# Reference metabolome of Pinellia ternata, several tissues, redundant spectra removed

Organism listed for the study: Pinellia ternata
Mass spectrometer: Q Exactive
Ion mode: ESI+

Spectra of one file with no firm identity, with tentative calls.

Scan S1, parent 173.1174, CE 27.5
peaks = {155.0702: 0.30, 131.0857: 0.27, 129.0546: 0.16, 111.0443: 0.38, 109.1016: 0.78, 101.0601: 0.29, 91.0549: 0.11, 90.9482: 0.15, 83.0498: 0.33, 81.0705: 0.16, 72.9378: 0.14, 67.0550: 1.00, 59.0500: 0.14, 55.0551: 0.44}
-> C9H17O3+; most likely C9H16O3 as [M+H]+. No structure assigned.
Assigned peaks: 129.0546 C6H9O3+ (loss of C3H8); 111.0443 C6H7O2+ (loss of C3H10O); 109.1016 C8H13+ (loss of CH2O2 + H2O); 101.0601 C5H9O2+ (loss of C4H8O); 91.0549 C7H7+ (loss of C2H10O3); 83.0498 C5H7O+ (loss of C4H10O2); 81.0705 C6H9+ (loss of C3H8O3); 67.0550 C5H7+; 59.0500 C3H7O+; 55.0551 C4H7+

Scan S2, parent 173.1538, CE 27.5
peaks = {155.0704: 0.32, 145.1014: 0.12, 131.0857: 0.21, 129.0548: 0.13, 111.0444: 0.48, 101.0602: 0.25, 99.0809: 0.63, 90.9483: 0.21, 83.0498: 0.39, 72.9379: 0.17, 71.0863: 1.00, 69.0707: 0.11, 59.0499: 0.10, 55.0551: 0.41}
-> C10H21O2+; most likely C10H20O2 as [M+H]+. No structure assigned.
Assigned peaks: 101.0602 C5H9O2+ (loss of C5H12); 99.0809 C6H11O+ (loss of C4H10O); 83.0498 C5H7O+ (loss of C5H14O); 71.0863 C5H11+; 69.0707 C5H9+; 59.0499 C3H7O+; 55.0551 C4H7+

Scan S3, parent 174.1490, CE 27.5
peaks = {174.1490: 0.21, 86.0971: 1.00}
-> Tentatively ethyl 3-(butylamino)propanoate, CCCCNCCC(=O)OCC (C9H19NO2, [M+H]+). Class: Carboxylic acids and derivatives.
Chance of each structure for C9H19NO2 [M+H]+: 64% ethyl 3-(butylamino)propanoate, CCCCNCCC(=O)OCC; 36% none of these
Assigned peaks: 174.1490 C9H20NO2+ (precursor); 86.0971 C5H12N+ (loss of C4H8O2)

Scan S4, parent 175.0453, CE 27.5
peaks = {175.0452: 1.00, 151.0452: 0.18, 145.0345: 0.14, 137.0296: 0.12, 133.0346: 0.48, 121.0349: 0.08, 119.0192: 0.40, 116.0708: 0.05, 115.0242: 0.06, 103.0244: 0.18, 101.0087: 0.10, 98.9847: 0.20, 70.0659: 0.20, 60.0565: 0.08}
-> Neutral losses: CH2O to 145.0345, C2H2O to 133.0346, C2H4O2 to 115.0242.

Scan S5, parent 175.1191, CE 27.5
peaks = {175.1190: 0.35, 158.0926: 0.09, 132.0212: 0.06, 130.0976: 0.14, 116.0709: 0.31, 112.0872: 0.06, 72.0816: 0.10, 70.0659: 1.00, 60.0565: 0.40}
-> Tentatively Arginine, NC(N)=NCCCC(N)C(=O)O (C6H14N4O2, [M+H]+). Class: Carboxylic acids and derivatives.
Chance of each structure for C6H14N4O2 [M+H]+: 69% Arginine, NC(N)=NCCCC(N)C(=O)O; 31% none of these
Assigned peaks: 175.1190 C6H15N4O2+ (precursor); 158.0926 C6H12N3O2+ (loss of NH3); 130.0976 C5H12N3O+ (loss of CH3NO); 116.0709 C5H10NO2+ (loss of CH5N3); 112.0872 C5H10N3+ (loss of CH5NO2); 72.0816 C4H10N+; 70.0659 C4H8N+

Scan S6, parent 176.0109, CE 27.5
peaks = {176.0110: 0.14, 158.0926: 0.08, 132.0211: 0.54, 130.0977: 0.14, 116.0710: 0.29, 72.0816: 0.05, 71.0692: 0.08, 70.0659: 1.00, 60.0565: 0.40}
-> Neutral losses: CO2 to 132.0211.

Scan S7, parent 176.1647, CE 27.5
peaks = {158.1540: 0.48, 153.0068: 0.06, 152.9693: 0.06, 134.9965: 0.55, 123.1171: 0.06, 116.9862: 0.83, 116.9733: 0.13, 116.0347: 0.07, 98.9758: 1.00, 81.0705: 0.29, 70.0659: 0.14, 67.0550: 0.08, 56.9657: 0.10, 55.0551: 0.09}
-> Best ion formula, uncertain: C9H22NO2+. Some main peaks are unassigned, so the spectrum may be mixed.

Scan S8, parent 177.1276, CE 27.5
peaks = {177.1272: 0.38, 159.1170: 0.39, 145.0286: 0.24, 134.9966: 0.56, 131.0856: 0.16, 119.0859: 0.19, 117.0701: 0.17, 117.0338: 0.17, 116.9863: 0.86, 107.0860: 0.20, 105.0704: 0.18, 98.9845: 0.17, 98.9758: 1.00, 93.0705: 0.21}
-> Composition C12H17O+; not identified further. Some main peaks are unassigned, so the spectrum may be mixed.

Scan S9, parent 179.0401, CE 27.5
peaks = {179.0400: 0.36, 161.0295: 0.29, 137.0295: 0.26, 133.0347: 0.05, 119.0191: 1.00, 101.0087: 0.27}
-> Neutral losses: H2O to 161.0295, C2H2O to 137.0295, C2H4O2 to 119.0191.

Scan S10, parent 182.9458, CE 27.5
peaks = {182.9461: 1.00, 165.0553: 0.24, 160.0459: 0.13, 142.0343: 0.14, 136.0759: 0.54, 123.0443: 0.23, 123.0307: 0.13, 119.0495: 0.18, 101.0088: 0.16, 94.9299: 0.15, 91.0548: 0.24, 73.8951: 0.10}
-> Unknown.

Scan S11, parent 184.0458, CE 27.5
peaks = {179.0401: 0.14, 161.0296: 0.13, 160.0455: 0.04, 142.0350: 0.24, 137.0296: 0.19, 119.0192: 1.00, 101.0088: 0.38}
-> Likely magnesium adduct ion: MgC6H10NO4+.

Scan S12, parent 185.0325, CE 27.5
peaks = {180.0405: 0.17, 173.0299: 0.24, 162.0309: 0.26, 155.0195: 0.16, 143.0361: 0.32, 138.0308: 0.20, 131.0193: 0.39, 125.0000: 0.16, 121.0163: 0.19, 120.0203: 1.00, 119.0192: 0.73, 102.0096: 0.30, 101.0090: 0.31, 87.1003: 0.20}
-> Neutral losses: CH2O2 + H2O to 121.0163.

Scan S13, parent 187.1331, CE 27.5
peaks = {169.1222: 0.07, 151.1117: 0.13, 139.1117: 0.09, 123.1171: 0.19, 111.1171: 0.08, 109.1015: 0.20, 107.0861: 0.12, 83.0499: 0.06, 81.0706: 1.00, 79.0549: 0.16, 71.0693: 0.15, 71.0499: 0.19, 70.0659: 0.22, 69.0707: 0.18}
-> Neutral losses: 2 H2O to 151.1117, CH2O2 + H2O to 123.1171. Low-mass fragments fit 169.1222 C10H17O2+, 139.1117 C9H15O+, 123.1171 C9H15+, 111.1171 C8H15+, 109.1015 C8H13+.

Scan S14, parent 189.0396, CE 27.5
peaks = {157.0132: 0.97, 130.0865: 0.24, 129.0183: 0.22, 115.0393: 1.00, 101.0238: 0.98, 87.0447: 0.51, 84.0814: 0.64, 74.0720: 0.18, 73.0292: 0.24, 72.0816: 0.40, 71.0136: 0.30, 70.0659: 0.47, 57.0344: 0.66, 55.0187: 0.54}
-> Neutral losses: CH4O to 157.0132, C2H4O2 to 129.0183, C2H2O3 to 115.0393. Low-mass fragments fit 157.0132 C6H5O5+, 129.0183 C5H5O4+, 115.0393 C5H7O3+, 101.0238 C4H5O3+, 87.0447 C4H7O2+.

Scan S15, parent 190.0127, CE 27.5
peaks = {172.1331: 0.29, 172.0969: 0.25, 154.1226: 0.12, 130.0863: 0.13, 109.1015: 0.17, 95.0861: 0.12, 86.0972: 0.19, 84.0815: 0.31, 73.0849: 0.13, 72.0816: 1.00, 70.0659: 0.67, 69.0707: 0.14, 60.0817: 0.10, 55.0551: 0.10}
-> Unassigned.

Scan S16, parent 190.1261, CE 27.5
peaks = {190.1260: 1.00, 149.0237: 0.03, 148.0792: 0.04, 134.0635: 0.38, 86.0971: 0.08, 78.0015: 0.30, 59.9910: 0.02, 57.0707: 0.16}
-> C9H20NOS+; most likely C9H19NOS as [M+H]+. No structure assigned.
Assigned peaks: 190.1260 C9H20NOS+ (precursor); 148.0792 C6H14NOS+ (loss of C3H6); 134.0635 C5H12NOS+ (loss of C4H8); 86.0971 C5H12N+; 78.0015 CH4NOS+; 59.9910 CH2NS+; 57.0707 C4H9+

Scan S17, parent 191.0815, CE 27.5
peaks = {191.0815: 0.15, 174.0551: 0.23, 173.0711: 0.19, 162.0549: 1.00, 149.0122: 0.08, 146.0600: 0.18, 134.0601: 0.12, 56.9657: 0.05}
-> C10H11N2O2+; most likely C10H10N2O2 as [M+H]+. No structure assigned.
Assigned peaks: 191.0815 C10H11N2O2+ (precursor); 174.0551 C10H8NO2+ (loss of NH3); 173.0711 C10H9N2O+ (loss of H2O); 162.0549 C9H8NO2+ (loss of CH3N); 146.0600 C9H8NO+ (loss of CH3NO); 134.0601 C8H8NO+ (loss of C2H3NO)

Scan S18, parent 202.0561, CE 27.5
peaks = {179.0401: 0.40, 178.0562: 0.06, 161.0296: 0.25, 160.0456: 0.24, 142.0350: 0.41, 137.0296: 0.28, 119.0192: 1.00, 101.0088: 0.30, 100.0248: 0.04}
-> Neutral losses: C2H2O to 160.0456, C2H4O2 to 142.0350.

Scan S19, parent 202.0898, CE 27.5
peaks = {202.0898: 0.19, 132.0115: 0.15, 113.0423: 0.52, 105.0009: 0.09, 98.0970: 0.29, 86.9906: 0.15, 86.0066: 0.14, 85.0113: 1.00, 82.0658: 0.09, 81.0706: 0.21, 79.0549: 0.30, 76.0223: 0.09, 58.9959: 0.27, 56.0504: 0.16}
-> C9H16NO2S+; most likely C9H15NO2S as [M+H]+. No structure assigned. Class: Carboxylic acids and derivatives.
Chance of each structure for C9H15NO2S [M+H]+: 14% C=CCCCC1NC(C(=O)O)CS1 (in silico); 86% none of these
Assigned peaks: 202.0898 C9H16NO2S+ (precursor); 132.0115 C4H6NO2S+ (loss of C5H10); 113.0423 C6H9S+ (loss of C3H7NO2); 105.0009 C3H5O2S+ (loss of C6H11N); 98.0970 C6H12N+; 86.9906 C3H3OS+; 86.0066 C3H4NS+; 85.0113 C4H5S+; 82.0658 C5H8N+; 81.0706 C6H9+; 79.0549 C6H7+; 76.0223 C2H6NS+; 58.9959 C2H3S+; 56.0504 C3H6N+

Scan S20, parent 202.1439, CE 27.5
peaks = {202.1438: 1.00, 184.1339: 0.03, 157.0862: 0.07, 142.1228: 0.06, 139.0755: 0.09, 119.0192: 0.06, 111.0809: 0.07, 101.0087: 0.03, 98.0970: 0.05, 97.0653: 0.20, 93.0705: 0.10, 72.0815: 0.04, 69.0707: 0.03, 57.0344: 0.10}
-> C10H20NO3+; most likely C10H19NO3 as [M+H]+. No structure assigned.
Assigned peaks: 202.1438 C10H20NO3+ (precursor); 184.1339 C10H18NO2+ (loss of H2O); 157.0862 C8H13O3+ (loss of C2H7N); 142.1228 C8H16NO+ (loss of C2H4O2); 139.0755 C8H11O2+ (loss of C2H9NO); 111.0809 C7H11O+ (loss of C3H9NO2); 98.0970 C6H12N+; 97.0653 C6H9O+; 93.0705 C7H9+; 72.0815 C4H10N+; 69.0707 C5H9+; 57.0344 C3H5O+

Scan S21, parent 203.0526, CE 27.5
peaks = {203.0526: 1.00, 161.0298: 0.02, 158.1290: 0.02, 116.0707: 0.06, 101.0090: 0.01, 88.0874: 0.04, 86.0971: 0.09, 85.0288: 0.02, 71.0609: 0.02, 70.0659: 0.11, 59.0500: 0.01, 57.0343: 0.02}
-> Low-mass fragments fit 71.0609 C3H7N2+.

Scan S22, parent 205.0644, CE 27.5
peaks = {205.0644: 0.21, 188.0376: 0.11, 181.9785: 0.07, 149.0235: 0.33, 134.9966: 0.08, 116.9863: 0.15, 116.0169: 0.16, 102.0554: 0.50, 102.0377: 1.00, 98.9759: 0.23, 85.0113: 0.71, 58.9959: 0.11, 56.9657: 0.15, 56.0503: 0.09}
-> C7H13N2O3S+; most likely C7H12N2O3S as [M+H]+. No structure assigned. Class: Carboxylic acids and derivatives.
Chance of each structure for C7H12N2O3S [M+H]+: 24% 2-[(2-methyl-1,3-thiazolidine-4-carbonyl)amino]acetic acid, CC1NC(C(=O)NCC(=O)O)CS1; 4% C=CSCC(N)C(=O)NCC(=O)O (in silico); 72% none of these
Assigned peaks: 205.0644 C7H13N2O3S+ (precursor); 188.0376 C7H10NO3S+ (loss of NH3); 116.0169 C4H6NOS+ (loss of C3H7NO2); 102.0554 C4H8NO2+; 102.0377 C4H8NS+; 85.0113 C4H5S+; 58.9959 C2H3S+; 56.0503 C3H6N+

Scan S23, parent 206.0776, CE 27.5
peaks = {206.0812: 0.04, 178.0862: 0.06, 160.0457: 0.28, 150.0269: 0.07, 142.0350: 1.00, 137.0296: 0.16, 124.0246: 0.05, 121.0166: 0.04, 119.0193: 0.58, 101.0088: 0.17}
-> Likely magnesium adduct ion: MgC8H12N3O2+.

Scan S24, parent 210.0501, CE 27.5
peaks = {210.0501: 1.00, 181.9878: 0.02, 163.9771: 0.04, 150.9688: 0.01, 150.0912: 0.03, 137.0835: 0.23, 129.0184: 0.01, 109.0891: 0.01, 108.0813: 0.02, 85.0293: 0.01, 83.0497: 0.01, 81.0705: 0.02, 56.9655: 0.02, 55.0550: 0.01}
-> Low-mass fragments fit 129.0184 C5H5O4+, 83.0497 C5H7O+.

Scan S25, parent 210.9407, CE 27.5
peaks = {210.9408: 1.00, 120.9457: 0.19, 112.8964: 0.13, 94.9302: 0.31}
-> Likely inorganic or metal-containing ion.

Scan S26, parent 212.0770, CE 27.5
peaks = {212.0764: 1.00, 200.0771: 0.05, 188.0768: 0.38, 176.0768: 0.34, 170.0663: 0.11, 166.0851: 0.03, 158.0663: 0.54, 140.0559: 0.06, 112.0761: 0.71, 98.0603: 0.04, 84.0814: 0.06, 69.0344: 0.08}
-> Neutral losses: C2H2O to 170.0663.

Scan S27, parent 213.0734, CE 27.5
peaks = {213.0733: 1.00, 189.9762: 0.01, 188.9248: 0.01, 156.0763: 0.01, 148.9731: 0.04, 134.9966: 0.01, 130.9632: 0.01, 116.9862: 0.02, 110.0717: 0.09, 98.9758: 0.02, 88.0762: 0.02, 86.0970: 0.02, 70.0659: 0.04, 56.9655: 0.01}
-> Low-mass fragments fit 110.0717 C5H8N3+.

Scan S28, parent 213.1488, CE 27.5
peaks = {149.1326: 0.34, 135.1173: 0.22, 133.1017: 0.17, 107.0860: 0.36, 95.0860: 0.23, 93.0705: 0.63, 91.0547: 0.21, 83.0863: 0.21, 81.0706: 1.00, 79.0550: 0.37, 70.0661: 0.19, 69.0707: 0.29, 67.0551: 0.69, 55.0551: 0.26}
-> Neutral losses: CH2O2 + H2O to 149.1326. Low-mass fragments fit 149.1326 C11H17+, 135.1173 C10H15+, 107.0860 C8H11+, 95.0860 C7H11+, 93.0705 C7H9+.

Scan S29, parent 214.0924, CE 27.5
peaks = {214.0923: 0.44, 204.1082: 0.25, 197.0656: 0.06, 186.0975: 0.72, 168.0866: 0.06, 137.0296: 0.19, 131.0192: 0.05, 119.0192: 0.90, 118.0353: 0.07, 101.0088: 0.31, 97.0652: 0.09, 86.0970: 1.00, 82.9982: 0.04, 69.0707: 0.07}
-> Neutral losses: CO to 186.0975.
